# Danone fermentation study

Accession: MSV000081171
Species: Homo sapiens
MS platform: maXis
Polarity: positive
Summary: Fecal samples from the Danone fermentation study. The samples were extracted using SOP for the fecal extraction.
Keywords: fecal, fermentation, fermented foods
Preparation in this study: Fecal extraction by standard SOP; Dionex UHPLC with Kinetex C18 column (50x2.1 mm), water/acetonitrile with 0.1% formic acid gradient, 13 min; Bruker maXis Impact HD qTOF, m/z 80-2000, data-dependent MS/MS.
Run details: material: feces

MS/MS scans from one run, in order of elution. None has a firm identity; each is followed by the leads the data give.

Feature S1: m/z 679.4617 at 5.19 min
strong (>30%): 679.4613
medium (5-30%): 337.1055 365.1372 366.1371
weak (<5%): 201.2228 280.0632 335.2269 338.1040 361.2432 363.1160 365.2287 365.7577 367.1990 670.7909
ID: Ion formula probably C33H68NaO12+. This ion alone may not settle the call.

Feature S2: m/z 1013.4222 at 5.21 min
strong (>30%): 1013.4226 [precursor]
medium (5-30%): 311.1209 593.2715 [C32H42NaO9+] 773.3198 833.3669 893.3793 894.3760 [C40H62O22+•] 953.3959 [C44H66NaO21+] 954.3978 955.4088 [C44H68NaO21+]
weak (<5%): 93.0728 331.2021 [C22H28NaO+] 437.1882 713.2925
ID: Ion formula probably C46H70NaO23+. A better scan would help confirm this. Estimated probability 0.78.

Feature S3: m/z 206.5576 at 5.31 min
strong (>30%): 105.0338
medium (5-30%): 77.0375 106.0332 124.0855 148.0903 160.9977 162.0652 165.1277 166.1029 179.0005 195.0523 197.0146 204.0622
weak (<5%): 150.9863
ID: Unassigned.

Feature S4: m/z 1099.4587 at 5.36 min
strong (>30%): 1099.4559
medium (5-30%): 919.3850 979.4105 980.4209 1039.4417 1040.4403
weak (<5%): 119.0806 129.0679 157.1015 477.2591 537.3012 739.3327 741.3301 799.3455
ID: Small ions: 157.1015 C12H13+, 119.0806 C4H11N2O2+.

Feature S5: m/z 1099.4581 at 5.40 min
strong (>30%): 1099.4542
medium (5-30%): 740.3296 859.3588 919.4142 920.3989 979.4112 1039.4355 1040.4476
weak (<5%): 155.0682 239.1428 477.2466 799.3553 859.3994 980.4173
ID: Mass differences fit C2H4O2 to 1039.4355.

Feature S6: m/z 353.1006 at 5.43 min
strong (>30%): 233.0786 [C11H14NaO4+] 353.0985 [precursor]
medium (5-30%): 234.0805
weak (<5%): 79.0559 131.0883 149.0682 157.0893 159.1159 169.1631 234.0549 240.2142 263.2382 351.2179 351.2860
ID: Likely formula C18H18O6 ([M+Na]+, ion C18H18NaO6+). A better scan would help confirm this. Estimated probability 0.71.
Chance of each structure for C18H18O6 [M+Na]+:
- 14% O=C(OCCOCCOC(=O)c1ccccc1O)c1ccccc1 (in silico)
- 86% none of these

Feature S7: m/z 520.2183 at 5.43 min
strong (>30%): 149.0589 [C9H9O2+]
medium (5-30%): 119.0839 126.0611 150.0601 193.0842 194.0911 282.0898 [C20H12NO+] 293.1036 [C18H15NO3+•] 294.1116 [C18H16NO3+] 337.1306 358.2823 517.3036 517.3900 518.3807
ID: Ion formula probably C26H34NO10+. A better scan would help confirm this. Estimated probability 0.79.

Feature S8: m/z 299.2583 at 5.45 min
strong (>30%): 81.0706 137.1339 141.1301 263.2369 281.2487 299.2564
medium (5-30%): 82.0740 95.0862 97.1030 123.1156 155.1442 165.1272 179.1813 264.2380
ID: The ion is C18H35O3+.

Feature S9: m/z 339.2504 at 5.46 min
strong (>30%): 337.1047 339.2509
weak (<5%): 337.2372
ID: Ion formula probably C18H36NaO4+. Some main peaks are unassigned, so the spectrum may be mixed.

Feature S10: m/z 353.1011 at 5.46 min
strong (>30%): 233.0780 [C11H14NaO4+] 353.1010 [precursor]
medium (5-30%): 123.0067 126.0553 127.0729 159.1334 165.0871 193.1599 234.0849 269.0994 335.2595 351.1823 351.2236 351.2442
ID: Ion formula probably C18H18NaO6+. A better scan would help confirm this. Estimated probability 0.80.

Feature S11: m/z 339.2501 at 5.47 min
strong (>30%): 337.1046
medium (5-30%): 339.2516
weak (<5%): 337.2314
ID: Ion formula probably C18H36NaO4+. A better scan would help confirm this. Some main peaks are unassigned, so the spectrum may be mixed.

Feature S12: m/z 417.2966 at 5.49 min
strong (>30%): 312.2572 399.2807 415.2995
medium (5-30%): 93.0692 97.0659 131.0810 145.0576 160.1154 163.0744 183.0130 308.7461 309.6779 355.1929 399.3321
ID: Ion formula probably C21H41N2O6+. A better scan would help confirm this.

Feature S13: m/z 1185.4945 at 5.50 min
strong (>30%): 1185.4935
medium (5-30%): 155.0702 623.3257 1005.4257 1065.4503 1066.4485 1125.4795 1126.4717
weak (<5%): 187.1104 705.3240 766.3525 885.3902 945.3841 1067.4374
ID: Mass differences fit C6H12O6 to 1005.4257. Small ions: 155.0702 C8H11O3+.

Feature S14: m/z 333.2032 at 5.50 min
strong (>30%): 149.0593 [C9H9O2+] 333.2017 [precursor]
medium (5-30%): 105.0333 [C7H5O+] 149.0267 150.0611 158.0487 201.1676 219.8785 289.0493 293.1785 331.2088
weak (<5%): 81.0715 113.0934 197.0994
ID: Ion formula probably C18H30NaO4+. Estimated probability 0.53.

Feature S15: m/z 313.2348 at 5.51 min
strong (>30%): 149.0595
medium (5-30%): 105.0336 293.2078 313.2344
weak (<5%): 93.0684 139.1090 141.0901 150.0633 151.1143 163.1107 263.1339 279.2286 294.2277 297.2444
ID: Ion formula probably C16H34NaO4+. This ion alone may not settle the call.

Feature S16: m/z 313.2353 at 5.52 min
strong (>30%): 149.0593 [C9H9O2+] 313.2369 [precursor]
medium (5-30%): 105.0331 [C7H5O+]
weak (<5%): 109.1033 141.0958 141.1255 150.0608 163.0723 164.1228 185.1099 187.1131 279.2324 293.2151 297.2440
ID: Ion formula probably C18H33O4+. A better scan would help confirm this. Estimated probability 0.83.

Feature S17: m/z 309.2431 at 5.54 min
strong (>30%): 293.2115 [C18H29O3+]
medium (5-30%): 74.9360 81.0734 93.0691 [C7H9+] 95.0871 99.0811 [C6H11O+] 121.0994 123.1213 135.1203 137.1021 151.0957 290.2108 291.2547 307.2744
ID: Ion formula probably C19H33O3+. Estimated probability 0.87.

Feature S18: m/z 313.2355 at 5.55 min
strong (>30%): 149.0593 [C9H9O2+] 313.2355 [precursor]
medium (5-30%): 105.0327 [C7H5O+] 150.0661 293.2096
weak (<5%): 81.0683 95.0469 107.0857 163.1465 189.1123 244.1810 275.1956 294.2078 311.2653
ID: Ion formula probably C18H33O4+. A better scan would help confirm this. Estimated probability 0.78.

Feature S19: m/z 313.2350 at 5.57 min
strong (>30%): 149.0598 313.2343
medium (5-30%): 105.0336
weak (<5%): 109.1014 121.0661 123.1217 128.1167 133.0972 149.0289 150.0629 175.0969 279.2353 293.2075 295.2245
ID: Ion formula probably C16H34NaO4+. This ion alone may not settle the call.

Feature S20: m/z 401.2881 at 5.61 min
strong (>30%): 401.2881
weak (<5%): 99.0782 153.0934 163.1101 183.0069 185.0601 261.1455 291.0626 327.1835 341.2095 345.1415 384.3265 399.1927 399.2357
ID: Ion formula probably C20H42NaO6+. This ion alone may not settle the call.

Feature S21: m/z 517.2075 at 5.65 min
strong (>30%): 149.0594 [C9H9O2+]
medium (5-30%): 105.0334 [C7H5O+] 113.0619 150.0636 193.0867 307.1206 351.1508 515.3212 515.3629
weak (<5%): 123.0867 137.0477 194.0913 308.1129 351.0930
ID: Ion formula probably C27H33O10+. A better scan would help confirm this. Estimated probability 0.78.

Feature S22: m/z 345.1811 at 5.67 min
strong (>30%): 345.1803 [precursor]
medium (5-30%): 163.0743 [C10H11O2+] 289.1177 [C15H17N2O4+] 343.2267
weak (<5%): 105.0362 163.0479 215.0434 [C11H7N2O3+] 233.0576 240.2375 273.1800 290.1157 308.3520 309.2510 328.2992
ID: Ion formula probably C19H25N2O4+. Estimated probability 0.80.

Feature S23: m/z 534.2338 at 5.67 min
strong (>30%): 149.0592 [C9H9O2+] 307.1189 [C19H17NO3+•]
medium (5-30%): 97.1032 109.1004 [C8H13+] 140.0637 150.0629 193.0848 [C11H13O3+] 417.1346 [C25H21O6+] 531.3721 532.3693
weak (<5%): 147.1214 318.2179 329.2039 347.0639
ID: The ion is C27H36NO10+. Class: Benzene and substituted derivatives. A better scan would help confirm this. Estimated probability 0.94.

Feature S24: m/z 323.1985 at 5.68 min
strong (>30%): 136.9999 [C3H6O4P+] 211.0710 267.1359 [C11H24O5P+] 323.2022
medium (5-30%): 155.0083 193.0631 [C7H14O4P+] 249.1244 [C11H22O4P+] 268.1425
weak (<5%): 165.9988 167.1073 192.9644 194.0719 212.0744 255.1573
ID: Ion formula probably C15H32O5P+. A better scan would help confirm this. Estimated probability 0.68.
Chance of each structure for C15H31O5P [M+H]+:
- 16% (1-dodecoxy-1-oxopropan-2-yl)phosphonic acid, CCCCCCCCCCCCOC(=O)C(C)P(=O)(O)O
- 4% butyl 3-dibutoxyphosphorylpropanoate, CCCCOC(=O)CCP(=O)(OCCCC)OCCCC
- 3% (3-dodecoxy-3-oxopropyl)phosphonic acid, CCCCCCCCCCCCOC(=O)CCP(=O)(O)O
- 3% butyl 3-[bis[(2-methylpropan-2-yl)oxy]phosphoryl]propanoate, CCCCOC(=O)CCP(=O)(OC(C)(C)C)OC(C)(C)C
- 74% none of these

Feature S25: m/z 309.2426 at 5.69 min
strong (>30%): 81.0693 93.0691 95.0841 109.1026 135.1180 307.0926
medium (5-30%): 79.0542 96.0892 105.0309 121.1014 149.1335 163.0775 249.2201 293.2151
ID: The ion is C19H33O3+. A better scan would help confirm this.

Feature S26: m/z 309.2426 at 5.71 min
strong (>30%): 83.0863 [C6H11+] 95.0863 [C7H11+] 121.1002 [C9H13+] 135.1148 307.0967 309.2407 [precursor]
medium (5-30%): 81.0329 [C5H5O+] 81.0691 [C6H9+] 83.0487 [C5H7O+] 93.0693 [C7H9+] 107.0849 [C8H11+] 137.1330 [C10H17+] 165.0916 [C10H13O2+] 249.2205 [C17H29O+]
ID: The ion is C19H33O3+. Estimated probability 0.93.

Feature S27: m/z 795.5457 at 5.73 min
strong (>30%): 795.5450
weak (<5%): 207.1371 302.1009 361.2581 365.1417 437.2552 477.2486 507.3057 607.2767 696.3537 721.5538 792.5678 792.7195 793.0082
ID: Ion formula probably C39H80NaO14+. This ion alone may not settle the call.

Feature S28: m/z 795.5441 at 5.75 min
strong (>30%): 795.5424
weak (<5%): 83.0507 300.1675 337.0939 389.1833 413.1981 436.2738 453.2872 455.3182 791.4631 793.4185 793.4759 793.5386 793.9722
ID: The ion is C39H80NaO14+. This ion alone may not settle the call.

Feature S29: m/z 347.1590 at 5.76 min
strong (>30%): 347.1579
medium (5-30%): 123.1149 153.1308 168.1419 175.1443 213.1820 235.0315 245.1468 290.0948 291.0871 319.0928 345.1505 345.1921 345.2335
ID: Ion formula probably C14H29NaO6P+. A better scan would help confirm this.
